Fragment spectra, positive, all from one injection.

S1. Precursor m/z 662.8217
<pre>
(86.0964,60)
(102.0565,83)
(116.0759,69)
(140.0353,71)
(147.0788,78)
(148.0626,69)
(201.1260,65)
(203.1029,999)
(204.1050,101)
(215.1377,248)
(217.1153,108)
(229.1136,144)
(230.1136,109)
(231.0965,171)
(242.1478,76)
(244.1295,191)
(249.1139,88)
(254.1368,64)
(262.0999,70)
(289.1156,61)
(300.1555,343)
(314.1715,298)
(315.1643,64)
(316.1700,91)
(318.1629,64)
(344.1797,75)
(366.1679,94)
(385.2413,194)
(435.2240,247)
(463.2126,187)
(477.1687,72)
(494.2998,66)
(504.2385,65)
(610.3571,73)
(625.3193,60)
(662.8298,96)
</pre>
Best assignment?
Fragments with one fitting formula: 102.0565 C4H8NO2+, 86.0964 C5H12N+. No formula scored well. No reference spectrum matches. tR 166 s.

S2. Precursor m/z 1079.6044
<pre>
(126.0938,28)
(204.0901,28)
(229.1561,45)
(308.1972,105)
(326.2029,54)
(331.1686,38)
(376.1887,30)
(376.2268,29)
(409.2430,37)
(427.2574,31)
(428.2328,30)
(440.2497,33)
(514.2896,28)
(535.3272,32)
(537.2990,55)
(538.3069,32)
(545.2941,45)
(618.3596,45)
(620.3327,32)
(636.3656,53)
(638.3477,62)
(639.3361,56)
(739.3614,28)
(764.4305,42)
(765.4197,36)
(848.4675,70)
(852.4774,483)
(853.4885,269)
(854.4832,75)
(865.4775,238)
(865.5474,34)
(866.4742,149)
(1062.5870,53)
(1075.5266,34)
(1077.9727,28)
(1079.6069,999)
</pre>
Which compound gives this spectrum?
[M+H]+ of C49H82N12O15; a weak lead is CCC(C)C(NC(=O)C(N)CC(N)=O)C(=O)N1CCCC1C(=O)N1CCCC1C(=O)NC(CC(C)C)C(=O)NC(C(=O)NC(CCC(N)=O)C(=O)NC(C(=O)N1CCCC1C(=O)NC(C(=O)O)C(C)C)C(C)O)C(C)O or something close to it. Class: Polypeptides. (p = 0.52). tR 209 s.
Peaks:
  1062.5870 = C49H80N11O15+ (loss of NH3)
  1079.6069 = C49H83N12O15+ precursor

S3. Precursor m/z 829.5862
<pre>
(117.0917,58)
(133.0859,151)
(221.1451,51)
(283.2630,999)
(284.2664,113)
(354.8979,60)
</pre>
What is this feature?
[M+H]+ of C42H84O15; a weak lead is CCCCCCCCCCCCCCCC(=O)OCCOCCOCCOCCOCCOCCOCCOCCOCCOCCOCCOCCOCCO or something close to it. (p = 0.63). tR 499 s.
Ranked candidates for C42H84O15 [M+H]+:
  CCCCCCCCCCCCCCCC(=O)OCCOCCOCCOCCOCCOCCOCCOCCOCCOCCOCCOCCOCCO: 63%
  none of these: 37%
Peaks:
  117.0917 = C6H13O2+
  133.0859 = C6H13O3+
  283.2630 = C18H35O2+

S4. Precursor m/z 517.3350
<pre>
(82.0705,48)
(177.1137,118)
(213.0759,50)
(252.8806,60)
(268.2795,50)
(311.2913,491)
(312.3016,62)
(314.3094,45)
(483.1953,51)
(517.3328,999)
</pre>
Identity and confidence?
Tentative formulas, best first: C27H49O9+ (57% of fragment height). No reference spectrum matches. tR 538 s.

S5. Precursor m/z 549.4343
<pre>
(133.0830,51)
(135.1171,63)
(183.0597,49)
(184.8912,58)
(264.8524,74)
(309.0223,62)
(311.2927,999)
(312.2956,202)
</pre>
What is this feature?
Ion formula probably C30H61O8+. Another ion of the same compound would help confirm this. (p = 0.88). tR 562 s.
Peaks:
  135.1171 = C10H15+
  311.2927 = C20H39O2+

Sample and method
Mass spectrometer: maXis
Time: 1 h
Treatment: Phenalanocholic acid
Setting: bioreactor
Title: Bile Acid Bioreactor Samples
